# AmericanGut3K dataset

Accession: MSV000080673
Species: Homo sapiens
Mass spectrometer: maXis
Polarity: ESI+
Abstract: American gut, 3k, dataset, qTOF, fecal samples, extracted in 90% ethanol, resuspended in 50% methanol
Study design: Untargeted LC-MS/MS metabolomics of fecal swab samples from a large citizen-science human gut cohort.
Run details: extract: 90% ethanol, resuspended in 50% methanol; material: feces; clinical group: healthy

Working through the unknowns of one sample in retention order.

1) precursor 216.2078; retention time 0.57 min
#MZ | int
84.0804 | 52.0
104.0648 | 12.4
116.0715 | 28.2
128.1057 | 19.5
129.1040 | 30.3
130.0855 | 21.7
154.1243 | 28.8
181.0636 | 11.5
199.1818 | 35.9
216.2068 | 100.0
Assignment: Ion formula probably C11H26N3O+. This scan alone may not settle the call.

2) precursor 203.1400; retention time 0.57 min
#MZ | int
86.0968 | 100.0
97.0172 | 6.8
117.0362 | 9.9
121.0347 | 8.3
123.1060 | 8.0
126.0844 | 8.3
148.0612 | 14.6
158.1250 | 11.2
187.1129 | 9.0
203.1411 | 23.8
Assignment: By mass alone: 86.0968 C5H12N+. No formula scored well. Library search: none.

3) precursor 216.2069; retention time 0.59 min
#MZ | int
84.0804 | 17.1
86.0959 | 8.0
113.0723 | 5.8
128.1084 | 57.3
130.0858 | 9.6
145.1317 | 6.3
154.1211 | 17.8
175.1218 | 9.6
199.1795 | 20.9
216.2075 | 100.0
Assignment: Ion formula probably C11H26N3O+. This scan alone may not settle the call.

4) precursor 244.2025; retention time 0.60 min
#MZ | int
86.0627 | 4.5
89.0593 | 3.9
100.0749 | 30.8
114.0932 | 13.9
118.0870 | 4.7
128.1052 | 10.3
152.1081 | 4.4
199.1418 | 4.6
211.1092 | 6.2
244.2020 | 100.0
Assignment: By mass alone: 89.0593 C4H9O2+. No formula scored well. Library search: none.

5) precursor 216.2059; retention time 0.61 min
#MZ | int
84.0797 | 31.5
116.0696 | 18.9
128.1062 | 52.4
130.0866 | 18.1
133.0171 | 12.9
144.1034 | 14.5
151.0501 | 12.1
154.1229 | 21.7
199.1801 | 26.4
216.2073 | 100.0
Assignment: Losses from the precursor: NH3 to 199.1801. No formula scored well. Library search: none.

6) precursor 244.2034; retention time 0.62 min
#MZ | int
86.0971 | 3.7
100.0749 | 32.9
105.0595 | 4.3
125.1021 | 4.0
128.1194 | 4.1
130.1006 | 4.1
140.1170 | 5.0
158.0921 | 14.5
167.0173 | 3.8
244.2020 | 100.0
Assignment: No formula scored well. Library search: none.

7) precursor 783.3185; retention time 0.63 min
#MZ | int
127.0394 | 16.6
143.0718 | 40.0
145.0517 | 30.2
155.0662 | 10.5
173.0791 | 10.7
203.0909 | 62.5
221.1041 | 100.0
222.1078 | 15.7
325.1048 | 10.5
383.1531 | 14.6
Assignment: By mass alone: 127.0394 C6H7O3+. No formula scored well. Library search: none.

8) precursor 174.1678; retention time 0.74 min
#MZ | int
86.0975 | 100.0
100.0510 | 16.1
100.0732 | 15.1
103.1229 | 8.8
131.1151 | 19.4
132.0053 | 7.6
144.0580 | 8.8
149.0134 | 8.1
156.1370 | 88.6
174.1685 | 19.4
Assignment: No formula scored well. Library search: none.

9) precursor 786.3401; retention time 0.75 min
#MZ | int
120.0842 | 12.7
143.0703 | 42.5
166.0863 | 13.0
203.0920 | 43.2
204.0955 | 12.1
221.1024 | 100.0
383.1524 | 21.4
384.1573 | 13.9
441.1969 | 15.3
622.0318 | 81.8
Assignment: By mass alone: 143.0703 C7H11O3+. No formula scored well. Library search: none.

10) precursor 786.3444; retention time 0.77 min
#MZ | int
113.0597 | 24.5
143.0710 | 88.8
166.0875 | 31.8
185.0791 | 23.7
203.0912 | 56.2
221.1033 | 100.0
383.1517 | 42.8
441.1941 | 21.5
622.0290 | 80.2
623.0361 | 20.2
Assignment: By mass alone: 143.0710 C7H11O3+, 113.0597 C6H9O2+. No formula scored well. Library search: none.

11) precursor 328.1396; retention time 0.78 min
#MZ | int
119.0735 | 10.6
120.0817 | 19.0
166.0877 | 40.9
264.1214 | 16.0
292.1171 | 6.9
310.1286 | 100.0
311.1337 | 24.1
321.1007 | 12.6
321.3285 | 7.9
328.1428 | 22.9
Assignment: Ion formula probably C15H22NO7+. Confidence 0.83.
Peak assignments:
m/z 119.0735 C8H9N+•
m/z 120.0817 C8H10N+
m/z 310.1286 C15H20NO6+ (loss of H2O)
m/z 328.1428 C15H22NO7+ (precursor)

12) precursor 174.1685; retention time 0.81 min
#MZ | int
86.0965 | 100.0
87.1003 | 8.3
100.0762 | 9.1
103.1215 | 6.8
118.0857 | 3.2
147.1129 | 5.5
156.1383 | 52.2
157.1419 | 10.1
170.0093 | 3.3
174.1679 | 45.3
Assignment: No formula scored well. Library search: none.

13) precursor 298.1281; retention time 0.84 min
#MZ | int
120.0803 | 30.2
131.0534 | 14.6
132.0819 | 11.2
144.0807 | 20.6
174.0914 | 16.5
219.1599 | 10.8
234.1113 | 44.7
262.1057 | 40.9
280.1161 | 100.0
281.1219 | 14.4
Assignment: Ion formula probably C14H20NO6+.

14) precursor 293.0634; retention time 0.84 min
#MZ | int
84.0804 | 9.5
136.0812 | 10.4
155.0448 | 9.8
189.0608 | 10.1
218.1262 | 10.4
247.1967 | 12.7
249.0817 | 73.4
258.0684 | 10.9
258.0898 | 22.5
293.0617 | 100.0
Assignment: By mass alone: 155.0448 C6H7N2O3+, 84.0804 C5H10N+. No formula scored well. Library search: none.

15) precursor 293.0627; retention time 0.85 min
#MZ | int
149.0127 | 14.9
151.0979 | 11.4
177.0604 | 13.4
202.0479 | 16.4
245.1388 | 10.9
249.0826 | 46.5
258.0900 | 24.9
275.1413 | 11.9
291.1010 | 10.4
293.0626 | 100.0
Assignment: By mass alone: 151.0979 C7H11N4+. No formula scored well. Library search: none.
